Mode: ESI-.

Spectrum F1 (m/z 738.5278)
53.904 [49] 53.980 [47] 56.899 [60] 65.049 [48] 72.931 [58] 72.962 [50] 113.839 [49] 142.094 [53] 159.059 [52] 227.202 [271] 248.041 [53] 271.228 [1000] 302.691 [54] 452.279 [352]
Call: Ranked ion formulas (unconfirmed): C38H77NO10P- 0.86. Assuming C38H77NO10P-: fragments: 452.279 C21H43NO7P-, 271.228 C16H31O3-, 227.202 C14H27O2-.

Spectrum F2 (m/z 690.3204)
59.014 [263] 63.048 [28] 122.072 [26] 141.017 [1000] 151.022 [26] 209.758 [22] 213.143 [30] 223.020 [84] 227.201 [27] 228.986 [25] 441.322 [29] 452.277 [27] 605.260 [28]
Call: Best ion formula, uncertain: C30H52F3NO11P-. Another ion of the same compound would help confirm this.
Peak assignments: 141.017: C4H4F3O2-; 59.014: C2H3O2-

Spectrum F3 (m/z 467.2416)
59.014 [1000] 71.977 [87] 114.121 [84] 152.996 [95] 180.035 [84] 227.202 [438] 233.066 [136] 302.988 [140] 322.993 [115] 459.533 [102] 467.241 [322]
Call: Ranked ion formulas (unconfirmed): C21H40O9P- 0.71. The first would be C21H41O9P as [M-H]-. Assuming C21H40O9P-: assigned ions: 227.202 C14H27O2-, 152.996 C3H6O5P-, 59.014 C2H3O2-.

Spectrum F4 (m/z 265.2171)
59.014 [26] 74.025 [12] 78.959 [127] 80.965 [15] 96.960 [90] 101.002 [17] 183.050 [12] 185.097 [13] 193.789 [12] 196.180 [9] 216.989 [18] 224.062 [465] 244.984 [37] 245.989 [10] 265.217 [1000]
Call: Ion formula C17H29O2-; adduct and structure open. Another ion of the same compound would help confirm this.

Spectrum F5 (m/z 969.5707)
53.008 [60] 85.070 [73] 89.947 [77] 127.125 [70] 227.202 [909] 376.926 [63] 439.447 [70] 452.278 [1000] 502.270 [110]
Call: Best ion formula, uncertain: C51H86O15P-.
Peak assignments: 502.270: C25H43O8P-•; 452.278: C25H40O7-•; 227.202: C14H27O2-

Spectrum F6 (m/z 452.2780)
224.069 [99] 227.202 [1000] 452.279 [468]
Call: C21H43NO7P-; most likely C21H44NO7P as [M-H]-. No structure assigned. Class: Glycerophospholipids.
Peak assignments: 452.279: precursor; 227.202: C14H27O2-; 224.069: C7H15NO5P-
Possible structures for C21H44NO7P [M-H]- (probability): CCCCCCCCCCCCCC(=O)OCC(O)COP(=O)(O)OCCN(C)C: 0.30; other: 0.70

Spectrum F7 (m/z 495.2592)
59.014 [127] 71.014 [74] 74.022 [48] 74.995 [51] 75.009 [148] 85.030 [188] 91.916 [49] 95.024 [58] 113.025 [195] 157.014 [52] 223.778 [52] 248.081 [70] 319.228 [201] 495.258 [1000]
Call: C26H39O9-; most likely C26H40O9 as [M-H]-. No structure assigned.
Peak assignments: 495.258: precursor; 319.228: C20H31O3- (loss of C6H8O6); 157.014: C6H5O5-; 113.025: C5H5O3-; 85.030: C4H5O2-; 75.009: C2H3O3-; 71.014: C3H3O2-; 59.014: C2H3O2-
Possible structures for C26H40O9 [M-H]- (probability): CC12CCC3C4CCC(O)CC4CCC3C1CCC2C(=O)COC1OC(C(=O)O)C(O)C(O)C1O: 0.14; other: 0.86

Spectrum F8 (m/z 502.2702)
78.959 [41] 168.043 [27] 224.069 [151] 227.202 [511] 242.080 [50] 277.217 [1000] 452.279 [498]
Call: Ranked ion formulas (unconfirmed): C21H46NO8P2- 0.63. Assuming C21H46NO8P2-: fragments: 277.217 C18H29O2-, 227.202 C14H27O2-, 224.069 C7H15NO5P-, 78.959 O3P-.
